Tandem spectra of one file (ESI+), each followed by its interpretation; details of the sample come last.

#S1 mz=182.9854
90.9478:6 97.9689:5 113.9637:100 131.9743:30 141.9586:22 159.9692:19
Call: Likely inorganic or metal-containing ion. Confidence 0.80. Retention time: 4.5 min.

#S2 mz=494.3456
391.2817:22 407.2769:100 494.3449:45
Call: Ion formula probably C26H49NNaO6+. Confidence 0.52. Retention time: 4.8 min.
Fragment ions: m/z 494.3449 precursor; m/z 391.2817 C22H40NaO4+

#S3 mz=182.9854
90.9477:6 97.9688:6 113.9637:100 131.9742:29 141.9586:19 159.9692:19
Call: Likely inorganic or metal-containing ion. Confidence 0.80. Retention time: 4.3 min.

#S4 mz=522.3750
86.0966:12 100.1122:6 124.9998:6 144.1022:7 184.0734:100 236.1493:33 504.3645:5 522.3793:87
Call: By mass alone: 100.1122 C6H14N+, 86.0966 C5H12N+. Retention time: 4.9 min.

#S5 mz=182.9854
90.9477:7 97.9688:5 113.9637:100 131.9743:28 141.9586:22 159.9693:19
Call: Likely inorganic or metal-containing ion. Confidence 0.80. Retention time: 4.6 min.

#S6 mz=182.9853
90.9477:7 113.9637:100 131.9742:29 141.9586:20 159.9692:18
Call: Likely inorganic or metal-containing ion. Confidence 0.80. Retention time: 4.4 min.

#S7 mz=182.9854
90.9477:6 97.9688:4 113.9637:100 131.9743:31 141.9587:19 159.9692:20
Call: Likely inorganic or metal-containing ion. Confidence 0.80. Retention time: 4.7 min.

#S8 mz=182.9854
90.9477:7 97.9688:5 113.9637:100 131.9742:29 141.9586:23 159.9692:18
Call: Likely inorganic or metal-containing ion. Confidence 0.80. Retention time: 2.2 min.

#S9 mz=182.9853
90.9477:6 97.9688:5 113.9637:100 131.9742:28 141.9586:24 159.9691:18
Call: Likely inorganic or metal-containing ion. Confidence 0.80. Retention time: 2.2 min.

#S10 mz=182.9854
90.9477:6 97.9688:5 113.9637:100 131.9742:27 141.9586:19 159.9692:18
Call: Likely inorganic or metal-containing ion. Confidence 0.80. Retention time: 2.6 min.

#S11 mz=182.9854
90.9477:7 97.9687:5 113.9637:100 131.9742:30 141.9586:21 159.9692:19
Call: Likely inorganic or metal-containing ion. Confidence 0.80. Retention time: 2.4 min.

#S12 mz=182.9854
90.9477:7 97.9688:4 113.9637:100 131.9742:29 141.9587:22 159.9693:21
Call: Likely inorganic or metal-containing ion. Confidence 0.80. Retention time: 2.7 min.

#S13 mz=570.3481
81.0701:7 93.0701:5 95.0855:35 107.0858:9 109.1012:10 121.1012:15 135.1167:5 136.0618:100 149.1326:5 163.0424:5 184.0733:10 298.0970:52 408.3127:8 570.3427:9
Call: Ion formula probably C30H51NO7P+. What was isolated is the M+2 isotope of that ion. Confidence 0.51. Retention time: 4.8 min.

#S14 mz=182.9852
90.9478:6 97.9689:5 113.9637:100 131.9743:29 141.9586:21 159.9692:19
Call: Likely inorganic or metal-containing ion. Confidence 0.80. Retention time: 4.5 min.

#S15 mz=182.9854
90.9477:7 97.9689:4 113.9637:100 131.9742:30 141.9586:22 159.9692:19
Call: Likely inorganic or metal-containing ion. Confidence 0.80. Retention time: 2.3 min.

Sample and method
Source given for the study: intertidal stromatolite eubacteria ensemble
Mass spectrometer: Q Exactive
Preparation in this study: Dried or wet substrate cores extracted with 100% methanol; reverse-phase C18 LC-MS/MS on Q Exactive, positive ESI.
Material: stromatolite substrate core
Time: day 1
Extract: methanol (100%)
Setting: Middle of pool
Method: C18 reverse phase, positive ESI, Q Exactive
Core depth: top
Data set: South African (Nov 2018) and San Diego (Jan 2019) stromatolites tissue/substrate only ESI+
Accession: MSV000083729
